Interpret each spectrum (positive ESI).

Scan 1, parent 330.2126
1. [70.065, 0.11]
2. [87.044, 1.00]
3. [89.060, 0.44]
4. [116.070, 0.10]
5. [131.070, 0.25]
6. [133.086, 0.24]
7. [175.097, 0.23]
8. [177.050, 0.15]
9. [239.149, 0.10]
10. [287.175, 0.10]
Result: Ion formula probably C13H32NO8+. This ion alone may not settle the call. Confidence 0.81. Retention 1.7 min.

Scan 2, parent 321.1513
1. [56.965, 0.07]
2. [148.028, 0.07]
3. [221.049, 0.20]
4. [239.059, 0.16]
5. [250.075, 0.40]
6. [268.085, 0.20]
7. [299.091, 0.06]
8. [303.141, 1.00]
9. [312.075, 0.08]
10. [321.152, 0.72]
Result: Reads as calcium adduct ion (CaC12H29N2O3S+). Confidence 0.52. Retention 1.7 min.

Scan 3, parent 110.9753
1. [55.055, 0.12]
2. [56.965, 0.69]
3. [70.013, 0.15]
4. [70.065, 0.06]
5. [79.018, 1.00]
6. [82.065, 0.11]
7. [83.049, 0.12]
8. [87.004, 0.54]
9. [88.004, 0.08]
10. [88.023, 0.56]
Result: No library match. No formula scored well. Retention 1.8 min.

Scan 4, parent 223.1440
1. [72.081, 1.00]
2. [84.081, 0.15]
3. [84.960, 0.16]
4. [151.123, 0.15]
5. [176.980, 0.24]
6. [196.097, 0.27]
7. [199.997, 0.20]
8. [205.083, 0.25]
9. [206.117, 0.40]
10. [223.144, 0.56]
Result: Peaks explained: 206.117 C12H16NO2+, 151.123 C9H15N2+, 84.081 C5H10N+, 72.081 C4H10N+. Ion formula probably C12H19N2O2+. Confidence 0.70. Retention 1.8 min.

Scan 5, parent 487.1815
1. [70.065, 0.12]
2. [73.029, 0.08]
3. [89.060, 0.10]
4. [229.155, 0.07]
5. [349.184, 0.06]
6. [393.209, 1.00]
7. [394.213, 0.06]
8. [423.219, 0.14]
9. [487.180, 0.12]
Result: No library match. No formula scored well. Fragments with one fitting formula: 89.060 C4H9O2+, 73.029 C3H5O2+, 70.065 C4H8N+. Retention 1.8 min.

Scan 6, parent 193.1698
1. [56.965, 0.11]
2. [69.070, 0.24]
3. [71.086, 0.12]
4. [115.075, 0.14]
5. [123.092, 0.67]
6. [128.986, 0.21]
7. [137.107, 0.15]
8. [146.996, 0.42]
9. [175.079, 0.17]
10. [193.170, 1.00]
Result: Ion formula probably C12H21N2+. A better scan would help confirm this. Retention 1.8 min.

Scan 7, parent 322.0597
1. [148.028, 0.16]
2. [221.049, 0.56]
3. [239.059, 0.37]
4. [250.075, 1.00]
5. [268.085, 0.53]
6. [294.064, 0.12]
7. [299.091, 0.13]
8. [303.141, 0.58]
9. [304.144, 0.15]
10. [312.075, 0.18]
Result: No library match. No formula scored well. Precursor loses CO to 294.064. Retention 1.8 min.

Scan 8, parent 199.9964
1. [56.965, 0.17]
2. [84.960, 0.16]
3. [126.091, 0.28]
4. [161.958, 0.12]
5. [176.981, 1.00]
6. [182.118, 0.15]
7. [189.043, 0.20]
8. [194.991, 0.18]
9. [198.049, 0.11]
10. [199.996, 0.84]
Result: Reads as inorganic or metal-containing ion. A better scan would help confirm this. Confidence 0.78. Retention 1.8 min.

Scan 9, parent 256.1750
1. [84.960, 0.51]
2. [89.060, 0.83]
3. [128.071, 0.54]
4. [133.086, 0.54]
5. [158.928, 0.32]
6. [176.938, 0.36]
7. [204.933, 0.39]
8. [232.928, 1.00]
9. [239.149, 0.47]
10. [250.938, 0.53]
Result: Fragments: 239.149 C10H23O6+, 89.060 C4H9O2+. Ion formula C10H26NO6+; adduct and structure open. Much of the strong signal is not assigned to this ion. Retention 1.8 min.

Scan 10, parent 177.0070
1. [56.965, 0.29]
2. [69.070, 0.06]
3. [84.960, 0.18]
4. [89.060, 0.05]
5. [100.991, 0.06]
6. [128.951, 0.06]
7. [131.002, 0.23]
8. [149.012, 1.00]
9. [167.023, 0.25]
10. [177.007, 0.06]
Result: Reads as metal adduct ion. Confidence 0.85. Retention 1.8 min.

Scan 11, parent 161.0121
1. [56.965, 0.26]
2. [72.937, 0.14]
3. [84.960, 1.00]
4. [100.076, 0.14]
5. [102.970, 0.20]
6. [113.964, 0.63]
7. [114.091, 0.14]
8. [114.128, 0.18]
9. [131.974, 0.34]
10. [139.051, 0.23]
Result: Reads as calcium adduct ion (CaC4H9O4+). Confidence 0.72. Retention 1.8 min.

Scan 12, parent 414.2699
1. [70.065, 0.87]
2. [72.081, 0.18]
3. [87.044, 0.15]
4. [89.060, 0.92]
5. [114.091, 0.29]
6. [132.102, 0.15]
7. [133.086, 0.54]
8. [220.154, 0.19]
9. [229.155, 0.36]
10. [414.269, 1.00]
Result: Ion formula probably C18H40NO9+. Confidence 0.69. Retention 1.8 min.
Ranked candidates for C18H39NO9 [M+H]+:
  NCCOCCOCCOCCOCCOCCOCCOCCOCCO (0.30)
  OCCOCCOCCNCCOCCOCCOCCOCCOCCO (0.16)
  OCCOCCOCCOCCNCCOCCOCCOCCOCCO (0.10)
  other (0.44)

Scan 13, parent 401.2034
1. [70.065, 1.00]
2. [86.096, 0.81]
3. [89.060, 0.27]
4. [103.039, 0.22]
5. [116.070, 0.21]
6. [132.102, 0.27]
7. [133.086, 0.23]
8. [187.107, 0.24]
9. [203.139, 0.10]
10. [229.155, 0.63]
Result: Ion formula probably C17H29N4O7+. A better scan would help confirm this. Confidence 0.69. Retention 1.8 min.

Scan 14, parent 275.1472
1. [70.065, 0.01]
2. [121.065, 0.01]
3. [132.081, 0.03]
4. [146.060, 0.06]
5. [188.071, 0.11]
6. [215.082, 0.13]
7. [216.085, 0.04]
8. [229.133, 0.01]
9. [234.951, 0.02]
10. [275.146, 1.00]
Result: Ion formula probably C11H24NaO6+. This ion alone may not settle the call. Retention 1.9 min.

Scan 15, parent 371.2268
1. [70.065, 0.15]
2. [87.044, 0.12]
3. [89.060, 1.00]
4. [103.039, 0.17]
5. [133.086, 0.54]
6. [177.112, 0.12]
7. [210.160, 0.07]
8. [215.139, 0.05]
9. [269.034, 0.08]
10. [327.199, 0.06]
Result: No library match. No formula scored well. Fragments with one fitting formula: 103.039 C4H7O3+, 89.060 C4H9O2+, 87.044 C4H7O2+, 70.065 C4H8N+. Retention 1.9 min.

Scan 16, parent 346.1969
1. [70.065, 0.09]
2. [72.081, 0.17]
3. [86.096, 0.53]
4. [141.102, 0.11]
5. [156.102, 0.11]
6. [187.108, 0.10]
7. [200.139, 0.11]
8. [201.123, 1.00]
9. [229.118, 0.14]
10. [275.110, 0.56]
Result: Main product ions: 201.123 C9H17N2O3+, 86.096 C5H12N+, 72.081 C4H10N+. Tentatively Asp-Leu-Val, CC(C)CC(NC(=O)C(N)CC(=O)O)C(=O)NC(C(=O)O)C(C)C or a related isomer (C15H27N3O6, [M+H]+). Confidence 0.52. Retention 1.9 min.
Ranked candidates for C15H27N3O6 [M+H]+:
  Asp-Leu-Val, CC(C)CC(NC(=O)C(N)CC(=O)O)C(=O)NC(C(=O)O)C(C)C (0.08)
  Asp-Ile-Val, CCC(C)C(NC(=O)C(N)CC(=O)O)C(=O)NC(C(=O)O)C(C)C (0.07)
  other (0.85)

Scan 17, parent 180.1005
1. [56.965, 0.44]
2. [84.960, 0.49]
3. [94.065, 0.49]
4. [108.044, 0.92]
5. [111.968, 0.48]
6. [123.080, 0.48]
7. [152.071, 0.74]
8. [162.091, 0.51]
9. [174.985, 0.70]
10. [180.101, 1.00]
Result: Assigned ions: 152.071 C8H10NO2+, 108.044 C6H6NO+. C10H14NO2+; most likely C10H13NO2 as [M+H]+. No structure assigned. Confidence 0.72. Retention 1.9 min.
Ranked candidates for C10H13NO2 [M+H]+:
  phenacetin, CCOc1ccc(NC(C)=O)cc1 (0.13)
  other (0.87)

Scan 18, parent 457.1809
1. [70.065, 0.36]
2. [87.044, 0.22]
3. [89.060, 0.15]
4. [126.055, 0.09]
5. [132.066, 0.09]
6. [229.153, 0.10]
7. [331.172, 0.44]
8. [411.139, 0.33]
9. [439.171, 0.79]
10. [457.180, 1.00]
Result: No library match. No formula scored well. Precursor loses H2O to 439.171, C2H6O to 411.139. Fragments with one fitting formula: 132.066 C5H10NO3+, 126.055 C6H8NO2+, 89.060 C4H9O2+, 87.044 C4H7O2+, 70.065 C4H8N+. Retention 1.9 min.

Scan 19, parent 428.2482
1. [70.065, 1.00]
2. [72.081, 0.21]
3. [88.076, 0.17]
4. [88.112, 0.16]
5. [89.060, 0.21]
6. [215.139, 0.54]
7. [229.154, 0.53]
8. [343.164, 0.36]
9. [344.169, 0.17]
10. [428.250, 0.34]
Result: Ion formula probably C19H34N5O6+. A better scan would help confirm this. Confidence 0.51. Retention 1.9 min.

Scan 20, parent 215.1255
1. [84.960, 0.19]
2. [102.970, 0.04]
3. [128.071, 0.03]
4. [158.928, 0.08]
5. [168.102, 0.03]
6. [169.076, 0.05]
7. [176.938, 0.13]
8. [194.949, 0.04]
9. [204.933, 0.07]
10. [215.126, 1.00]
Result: Reads as inorganic or metal-containing ion. A better scan would help confirm this. Confidence 0.78. Retention 1.9 min.

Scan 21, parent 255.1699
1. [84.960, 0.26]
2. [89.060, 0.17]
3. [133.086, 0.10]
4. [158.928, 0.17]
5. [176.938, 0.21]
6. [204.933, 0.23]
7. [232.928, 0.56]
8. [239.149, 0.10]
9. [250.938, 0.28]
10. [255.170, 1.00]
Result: Ion formula probably C13H23N2O3+. A better scan would help confirm this. Much of the strong signal is not assigned to this ion. Retention 1.9 min.

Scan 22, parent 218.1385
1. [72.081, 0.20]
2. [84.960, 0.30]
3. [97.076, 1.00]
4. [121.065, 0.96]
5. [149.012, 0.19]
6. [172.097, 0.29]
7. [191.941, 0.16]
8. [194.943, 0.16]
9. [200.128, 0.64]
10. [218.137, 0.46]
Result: Ion formula C10H20NO4+; adduct and structure open. Class: Carboxylic acids and derivatives. A better scan would help confirm this. Confidence 0.98. Retention 1.9 min.

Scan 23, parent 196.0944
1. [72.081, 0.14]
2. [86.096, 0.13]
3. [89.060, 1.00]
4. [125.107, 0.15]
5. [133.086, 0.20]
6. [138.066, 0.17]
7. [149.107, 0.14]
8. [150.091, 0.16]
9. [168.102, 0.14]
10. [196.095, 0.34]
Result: C8H15NNaO3+; most likely C8H15NO3 as [M+Na]+. No structure assigned. This ion alone may not settle the call. Confidence 0.89. Retention 1.9 min.

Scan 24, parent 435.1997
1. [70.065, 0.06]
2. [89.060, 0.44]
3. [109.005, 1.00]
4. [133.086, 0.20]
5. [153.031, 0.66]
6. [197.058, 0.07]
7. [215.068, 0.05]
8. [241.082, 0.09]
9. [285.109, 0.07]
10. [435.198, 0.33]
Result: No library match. No formula scored well. Fragments with one fitting formula: 89.060 C4H9O2+, 70.065 C4H8N+. Retention 1.9 min.

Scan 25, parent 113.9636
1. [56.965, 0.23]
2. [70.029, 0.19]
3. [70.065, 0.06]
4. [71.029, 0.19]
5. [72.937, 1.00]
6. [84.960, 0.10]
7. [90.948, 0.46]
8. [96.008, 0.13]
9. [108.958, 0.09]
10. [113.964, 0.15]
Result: Reads as iron adduct ion (FeC2H4NO+). Confidence 0.97. Retention 1.9 min.

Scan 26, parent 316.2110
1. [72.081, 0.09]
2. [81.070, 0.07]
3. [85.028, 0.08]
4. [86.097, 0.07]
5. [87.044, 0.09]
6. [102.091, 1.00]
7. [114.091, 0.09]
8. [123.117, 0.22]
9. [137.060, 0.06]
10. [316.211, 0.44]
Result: Fragment formulas: 123.117 C9H15+, 114.091 C6H12NO+, 102.091 C5H12NO+, 87.044 C4H7O2+, 85.028 C4H5O2+, 72.081 C4H10N+. C16H30NO5+; most likely C16H29NO5 as [M+H]+. No structure assigned. Confidence 0.80. Retention 1.9 min.
Ranked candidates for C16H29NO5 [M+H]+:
  CC1(C)CC(OC(=O)CCCC(=O)O)CC(C)(C)N1CCO (in silico) (0.05)
  COC(=O)CCC(=O)OCCN1C(C)(C)CC(O)CC1(C)C (0.03)
  COC(=O)CCC(=O)OC1CC(C)(C)N(CCO)C(C)(C)C1 (in silico) (0.03)
  other (0.89)

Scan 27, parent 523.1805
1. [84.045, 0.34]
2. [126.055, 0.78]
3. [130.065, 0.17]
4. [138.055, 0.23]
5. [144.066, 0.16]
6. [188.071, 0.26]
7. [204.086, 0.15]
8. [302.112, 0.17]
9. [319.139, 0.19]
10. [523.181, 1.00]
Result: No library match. No formula scored well. Fragments with one fitting formula: 144.066 C6H10NO3+, 130.065 C9H8N+, 126.055 C6H8NO2+, 84.045 C4H6NO+. Retention 1.9 min.

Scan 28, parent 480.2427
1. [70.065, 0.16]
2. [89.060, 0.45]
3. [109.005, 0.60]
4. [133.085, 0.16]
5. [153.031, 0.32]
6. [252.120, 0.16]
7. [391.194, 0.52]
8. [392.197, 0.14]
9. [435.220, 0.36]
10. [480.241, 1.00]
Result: Ion formula probably C19H39NNaO11+. This ion alone may not settle the call. Confidence 0.59. Retention 1.9 min.

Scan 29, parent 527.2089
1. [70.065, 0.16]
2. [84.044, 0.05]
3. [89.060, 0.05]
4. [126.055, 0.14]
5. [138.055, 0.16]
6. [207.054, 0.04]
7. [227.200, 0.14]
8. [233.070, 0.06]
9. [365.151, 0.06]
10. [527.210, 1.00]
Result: Ion formula probably C20H35N2O14+. A better scan would help confirm this. Confidence 0.71. Retention 2.0 min.
Ranked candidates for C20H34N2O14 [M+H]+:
  CC(=O)NC1C(OC2C(CO)OC(C=O)C2O)OC(CO)C(OC2OC(CO)C(O)C(O)C2N)C1O (0.18)
  CC(=O)NC1C(OC2C(CO)OC(OC3C(CO)OC(C=O)C3O)C(N)C2O)OC(CO)C(O)C1O (0.11)
  other (0.71)

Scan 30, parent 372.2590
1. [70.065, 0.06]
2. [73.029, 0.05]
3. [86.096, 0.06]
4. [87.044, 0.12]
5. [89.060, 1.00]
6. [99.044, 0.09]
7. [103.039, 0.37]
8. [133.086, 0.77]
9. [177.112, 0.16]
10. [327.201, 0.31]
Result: Assigned ions: 103.039 C4H7O3+, 89.060 C4H9O2+. C16H38NO8+; most likely C16H34O8 as [M+NH4]+. No structure assigned. Confidence 0.82. Retention 2.0 min.
Ranked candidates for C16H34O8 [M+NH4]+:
  CCOCCOCCOCCOCCOCCOCCOCCO (0.13)
  other (0.87)

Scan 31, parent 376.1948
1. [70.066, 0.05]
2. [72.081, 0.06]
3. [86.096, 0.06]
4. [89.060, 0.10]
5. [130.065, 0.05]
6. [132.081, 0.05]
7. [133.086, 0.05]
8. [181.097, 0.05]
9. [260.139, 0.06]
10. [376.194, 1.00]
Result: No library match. No formula scored well. Fragments with one fitting formula: 130.065 C9H8N+, 89.060 C4H9O2+, 86.096 C5H12N+, 72.081 C4H10N+, 70.066 C4H8N+. Retention 2.0 min.

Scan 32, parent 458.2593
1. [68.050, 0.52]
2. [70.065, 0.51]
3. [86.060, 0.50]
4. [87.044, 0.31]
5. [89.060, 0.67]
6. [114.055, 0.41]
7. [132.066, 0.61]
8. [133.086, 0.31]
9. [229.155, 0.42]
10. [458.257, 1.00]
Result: C19H40NO11+; most likely C19H39NO11 as [M+H]+. No structure assigned. Class: Carboxylic acids and derivatives. A better scan would help confirm this. Confidence 0.73. Retention 2.0 min.

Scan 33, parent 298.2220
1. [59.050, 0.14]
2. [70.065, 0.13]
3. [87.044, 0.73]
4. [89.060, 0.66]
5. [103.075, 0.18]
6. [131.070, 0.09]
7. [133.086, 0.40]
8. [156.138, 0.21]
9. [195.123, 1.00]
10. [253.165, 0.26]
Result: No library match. No formula scored well. Precursor loses C2H7N to 253.165. Fragments with one fitting formula: 156.138 C9H18NO+, 89.060 C4H9O2+, 87.044 C4H7O2+, 70.065 C4H8N+, 59.050 C3H7O+. Retention 2.0 min.

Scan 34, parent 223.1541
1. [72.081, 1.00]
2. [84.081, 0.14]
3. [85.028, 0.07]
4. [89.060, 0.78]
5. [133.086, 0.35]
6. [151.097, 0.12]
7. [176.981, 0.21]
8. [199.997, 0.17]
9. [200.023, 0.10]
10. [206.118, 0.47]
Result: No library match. No formula scored well. Fragments with one fitting formula: 89.060 C4H9O2+, 84.081 C5H10N+, 72.081 C4H10N+. Retention 2.0 min.

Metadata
Organism: Homo sapiens
Mass spectrometer: Q Exactive
Study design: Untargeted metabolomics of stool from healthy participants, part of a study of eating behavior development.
Clinical group: healthy
Method: C18 RP-UHPLC, Q Exactive, positive mode
Material: stool
Extract: ethanol-water (9:1)
Title: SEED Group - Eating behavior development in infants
